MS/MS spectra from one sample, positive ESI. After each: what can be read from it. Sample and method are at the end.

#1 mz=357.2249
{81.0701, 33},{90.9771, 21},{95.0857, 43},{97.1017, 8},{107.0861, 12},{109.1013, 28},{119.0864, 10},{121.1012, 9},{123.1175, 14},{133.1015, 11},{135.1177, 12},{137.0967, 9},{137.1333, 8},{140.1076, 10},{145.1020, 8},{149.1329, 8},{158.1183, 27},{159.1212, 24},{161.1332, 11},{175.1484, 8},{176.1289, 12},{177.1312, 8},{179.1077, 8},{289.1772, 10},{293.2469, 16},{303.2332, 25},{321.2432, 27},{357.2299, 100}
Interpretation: Small ions: 149.1329 C11H17+, 140.1076 C8H14NO+, 137.0967 C9H13O+, 133.1015 C10H13+, 123.1175 C9H15+, 121.1012 C9H13+, 109.1013 C8H13+, 107.0861 C8H11+, 97.1017 C7H13+, 95.0857 C7H11+, 81.0701 C6H9+. Formula: undetermined. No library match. Eluted at 9.9 min.

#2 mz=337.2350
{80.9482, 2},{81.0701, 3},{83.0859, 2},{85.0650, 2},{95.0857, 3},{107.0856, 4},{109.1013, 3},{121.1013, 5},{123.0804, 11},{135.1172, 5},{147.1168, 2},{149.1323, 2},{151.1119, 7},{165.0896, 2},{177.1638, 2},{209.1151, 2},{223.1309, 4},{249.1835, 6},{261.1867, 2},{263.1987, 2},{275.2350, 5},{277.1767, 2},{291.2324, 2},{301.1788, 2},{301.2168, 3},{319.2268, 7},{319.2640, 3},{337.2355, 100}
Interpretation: Tentative composition C18H34NaO4+. Eluted at 9.9 min.
Peaks:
- 337.2355: C18H34NaO4+ (precursor)
- 275.2350: C17H32NaO+ loss of CH2O3
- 263.1987: C15H28NaO2+ loss of C3H6O2
- 249.1835: C14H26NaO2+ loss of C4H8O2
- 223.1309: C11H20NaO3+ loss of C7H14O
- 209.1151: C10H18NaO3+ loss of C8H16O
- 177.1638: C13H21+ loss of C5H13NaO4
- 165.0896: C8H14NaO2+ loss of C10H20O2
- 151.1119: C10H15O+ loss of C8H19NaO3
- 149.1323: C11H17+ loss of C7H17NaO4
- 147.1168: C11H15+ loss of C7H19NaO4
- 135.1172: C10H15+
- 123.0804: C8H11O+
- 121.1013: C9H13+
- 109.1013: C8H13+
- 107.0856: C8H11+
- 95.0857: C7H11+
- 85.0650: C5H9O+
- 83.0859: C6H11+
- 81.0701: C6H9+

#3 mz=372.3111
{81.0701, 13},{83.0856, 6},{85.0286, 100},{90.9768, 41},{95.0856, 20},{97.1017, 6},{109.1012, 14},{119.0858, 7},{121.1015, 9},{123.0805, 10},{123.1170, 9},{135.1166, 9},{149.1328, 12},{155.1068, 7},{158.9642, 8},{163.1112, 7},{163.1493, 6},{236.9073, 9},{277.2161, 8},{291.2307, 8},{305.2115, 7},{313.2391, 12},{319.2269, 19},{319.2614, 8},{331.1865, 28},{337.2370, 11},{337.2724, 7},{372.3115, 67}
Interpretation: Tentative composition C21H42NO4+. Eluted at 10.0 min.
Peaks:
- 372.3115: C21H42NO4+ (precursor)
- 277.2161: C18H29O2+ loss of C3H13NO2
- 163.1493: C12H19+
- 163.1112: C11H15O+
- 155.1068: C9H15O2+
- 149.1328: C11H17+
- 135.1166: C10H15+
- 123.1170: C9H15+
- 123.0805: C8H11O+
- 121.1015: C9H13+
- 119.0858: C9H11+
- 109.1012: C8H13+
- 97.1017: C7H13+
- 95.0856: C7H11+
- 85.0286: C4H5O2+
- 83.0856: C6H11+
- 81.0701: C6H9+

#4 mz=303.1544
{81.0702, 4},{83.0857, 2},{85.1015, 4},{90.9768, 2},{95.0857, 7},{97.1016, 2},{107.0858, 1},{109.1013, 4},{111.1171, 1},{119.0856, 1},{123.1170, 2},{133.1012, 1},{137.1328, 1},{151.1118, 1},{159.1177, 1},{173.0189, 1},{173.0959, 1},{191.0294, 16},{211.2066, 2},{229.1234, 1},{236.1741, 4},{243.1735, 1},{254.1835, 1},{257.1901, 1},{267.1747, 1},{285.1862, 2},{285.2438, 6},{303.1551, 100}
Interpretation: Small ions: 151.1118 C10H15O+, 137.1328 C10H17+, 133.1012 C10H13+, 123.1170 C9H15+, 119.0856 C9H11+, 111.1171 C8H15+, 109.1013 C8H13+, 107.0858 C8H11+, 97.1016 C7H13+, 95.0857 C7H11+, 85.1015 C6H13+, 83.0857 C6H11+, 81.0702 C6H9+. Formula: undetermined. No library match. Eluted at 10.1 min.

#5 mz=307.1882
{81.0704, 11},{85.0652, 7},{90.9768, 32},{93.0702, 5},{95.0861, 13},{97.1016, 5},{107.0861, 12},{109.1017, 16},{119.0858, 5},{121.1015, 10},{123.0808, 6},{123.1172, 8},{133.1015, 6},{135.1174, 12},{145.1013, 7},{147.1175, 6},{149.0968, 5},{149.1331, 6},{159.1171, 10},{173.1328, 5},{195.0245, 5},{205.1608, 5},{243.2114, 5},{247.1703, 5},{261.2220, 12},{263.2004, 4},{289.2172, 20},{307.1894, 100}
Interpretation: Ion C16H28NaO4+, likely [M+Na]+ of C16H28O4; structure open. Another ion of the same compound would help confirm this. Eluted at 10.1 min.
Peaks:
- 307.1894: C16H28NaO4+ (precursor)
- 247.1703: C16H23O2+ loss of H5NaO2
- 173.1328: C13H17+ loss of C3H11NaO4
- 159.1171: C12H15+ loss of C4H13NaO4
- 149.1331: C11H17+ loss of C5H11NaO4
- 149.0968: C10H13O+ loss of C6H15NaO3
- 147.1175: C11H15+ loss of C5H13NaO4
- 145.1013: C11H13+ loss of C5H15NaO4
- 135.1174: C10H15+ loss of C6H13NaO4
- 133.1015: C10H13+ loss of C6H15NaO4
- 123.1172: C9H15+ loss of C7H13NaO4
- 123.0808: C8H11O+ loss of C8H17NaO3
- 121.1015: C9H13+ loss of C7H15NaO4
- 119.0858: C9H11+ loss of C7H17NaO4
- 109.1017: C8H13+ loss of C8H15NaO4
- 107.0861: C8H11+
- 97.1016: C7H13+
- 95.0861: C7H11+
- 93.0702: C7H9+
- 85.0652: C5H9O+
- 81.0704: C6H9+

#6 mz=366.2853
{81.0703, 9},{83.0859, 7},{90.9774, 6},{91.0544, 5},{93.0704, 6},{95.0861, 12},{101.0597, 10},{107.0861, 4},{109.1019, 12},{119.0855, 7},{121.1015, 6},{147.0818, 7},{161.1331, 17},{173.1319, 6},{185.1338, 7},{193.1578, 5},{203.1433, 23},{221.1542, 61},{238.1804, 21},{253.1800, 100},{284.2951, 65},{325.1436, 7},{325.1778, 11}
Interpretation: Tentative composition C18H40NO6+. Another ion of the same compound would help confirm this. Eluted at 10.2 min.

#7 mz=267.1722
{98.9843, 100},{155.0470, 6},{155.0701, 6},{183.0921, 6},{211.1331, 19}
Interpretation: Likely Tributyl phosphate, CCCCOP(=O)(OCCCC)OCCCC (C12H27O4P, [M+H]+). Eluted at 10.3 min.
Ranked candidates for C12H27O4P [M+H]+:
- Tributyl phosphate, CCCCOP(=O)(OCCCC)OCCCC: 0.88
- other: 0.12
Peaks:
- 155.0470: C4H12O4P+ loss of C8H16
- 98.9843: H4O4P+ loss of C12H24

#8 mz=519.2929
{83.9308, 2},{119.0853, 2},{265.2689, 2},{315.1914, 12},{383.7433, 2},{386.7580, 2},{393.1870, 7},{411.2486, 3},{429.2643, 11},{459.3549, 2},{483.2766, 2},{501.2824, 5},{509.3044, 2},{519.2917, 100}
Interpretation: Composition C27H44NaO8+; not identified further. Another ion of the same compound would help confirm this. Eluted at 10.3 min.

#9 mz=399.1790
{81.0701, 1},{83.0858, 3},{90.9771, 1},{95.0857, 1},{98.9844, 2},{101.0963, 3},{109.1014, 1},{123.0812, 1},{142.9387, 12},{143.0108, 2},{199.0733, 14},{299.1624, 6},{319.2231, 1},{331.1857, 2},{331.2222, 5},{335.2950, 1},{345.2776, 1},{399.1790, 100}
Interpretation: Small ions: 109.1014 C8H13+, 101.0963 C6H13O+, 95.0857 C7H11+, 83.0858 C6H11+. Formula: undetermined. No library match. Eluted at 10.5 min.

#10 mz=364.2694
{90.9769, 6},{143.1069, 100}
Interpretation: Small ions: 143.1069 C8H15O2+. Tentative formulas, best first: C18H38NO6+ (score 0.34, explains 41%). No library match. Eluted at 10.5 min.

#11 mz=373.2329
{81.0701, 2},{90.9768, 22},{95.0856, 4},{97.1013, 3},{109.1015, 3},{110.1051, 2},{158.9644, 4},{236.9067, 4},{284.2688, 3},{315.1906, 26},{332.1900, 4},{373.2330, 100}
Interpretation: Small ions: 109.1015 C8H13+, 97.1013 C7H13+, 95.0856 C7H11+, 81.0701 C6H9+. Formula: undetermined. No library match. Eluted at 10.5 min.

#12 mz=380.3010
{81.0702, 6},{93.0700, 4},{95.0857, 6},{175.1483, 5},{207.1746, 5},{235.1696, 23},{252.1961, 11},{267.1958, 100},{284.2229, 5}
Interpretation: Ion C19H42NO6+, likely [M+NH4]+ of C19H38O6; structure open. Eluted at 10.6 min.
Peaks:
- 284.2229: C16H30NO3+ loss of C3H12O3
- 267.1958: C16H27O3+ loss of C3H15NO3
- 207.1746: C14H23O+ loss of C5H19NO5
- 175.1483: C13H19+
- 95.0857: C7H11+
- 93.0700: C7H9+
- 81.0702: C6H9+

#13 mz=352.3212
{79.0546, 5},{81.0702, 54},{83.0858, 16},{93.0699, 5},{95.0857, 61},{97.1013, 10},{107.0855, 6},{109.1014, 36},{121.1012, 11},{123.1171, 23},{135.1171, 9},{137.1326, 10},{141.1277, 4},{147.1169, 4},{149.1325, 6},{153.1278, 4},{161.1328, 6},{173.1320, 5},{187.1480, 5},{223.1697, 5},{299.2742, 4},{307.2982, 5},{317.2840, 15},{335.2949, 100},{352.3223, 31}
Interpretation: A weak lead: FA 22:3, C22H38O2, [M+NH4]+. Eluted at 11.0 min.
Peaks:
- 352.3223: C22H42NO2+ (precursor)
- 335.2949: C22H39O2+ loss of NH3
- 317.2840: C22H37O+ loss of H2O + NH3
- 299.2742: C22H35+ loss of 2 H2O + NH3
- 223.1697: C14H23O2+ loss of C8H19N
- 187.1480: C14H19+ loss of C8H23NO2
- 173.1320: C13H17+ loss of C9H25NO2
- 161.1328: C12H17+ loss of C10H25NO2
- 153.1278: C10H17O+ loss of C12H25NO
- 149.1325: C11H17+
- 147.1169: C11H15+
- 141.1277: C9H17O+
- 137.1326: C10H17+
- 135.1171: C10H15+
- 123.1171: C9H15+
- 121.1012: C9H13+
- 109.1014: C8H13+
- 107.0855: C8H11+
- 97.1013: C7H13+
- 95.0857: C7H11+
- 93.0699: C7H9+
- 83.0858: C6H11+
- 81.0702: C6H9+
- 79.0546: C6H7+

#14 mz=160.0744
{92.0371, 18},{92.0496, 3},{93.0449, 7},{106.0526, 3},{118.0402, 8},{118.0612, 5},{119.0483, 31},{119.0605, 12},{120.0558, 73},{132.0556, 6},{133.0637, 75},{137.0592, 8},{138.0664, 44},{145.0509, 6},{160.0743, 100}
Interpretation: Neutral losses: HCN to 133.0637. Small ions: 145.0509 C7H5N4+, 132.0556 C7H6N3+, 120.0558 C6H6N3+, 119.0605 C7H7N2+, 118.0402 C6H4N3+, 93.0449 C5H5N2+. Formula: undetermined. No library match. Eluted at 11.2 min.

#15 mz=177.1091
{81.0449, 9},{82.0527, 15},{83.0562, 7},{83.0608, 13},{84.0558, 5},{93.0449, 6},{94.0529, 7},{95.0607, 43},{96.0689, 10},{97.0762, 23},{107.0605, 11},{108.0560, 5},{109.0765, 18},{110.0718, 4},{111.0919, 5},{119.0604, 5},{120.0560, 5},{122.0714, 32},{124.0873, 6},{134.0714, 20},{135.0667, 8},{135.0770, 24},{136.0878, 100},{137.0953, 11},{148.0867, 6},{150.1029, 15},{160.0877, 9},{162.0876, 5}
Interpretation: Formula: undetermined. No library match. Eluted at 12.9 min.

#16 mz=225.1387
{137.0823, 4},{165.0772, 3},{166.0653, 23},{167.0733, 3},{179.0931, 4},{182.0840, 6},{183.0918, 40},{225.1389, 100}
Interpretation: Tentative composition C15H17N2+. This spectrum alone may not be enough to confirm it. Eluted at 13.0 min.
Peaks:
- 225.1389: C15H17N2+ (precursor)
- 183.0918: C12H11N2+ loss of C3H6
- 182.0840: C12H10N2+•
- 166.0653: C12H8N+ loss of C3H9N

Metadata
Source given for the study: environmental samples
Instrument: Q Exactive
Material: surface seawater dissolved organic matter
Extract: solid phase extraction (PPL)
Setting: pier surface seawater
Project: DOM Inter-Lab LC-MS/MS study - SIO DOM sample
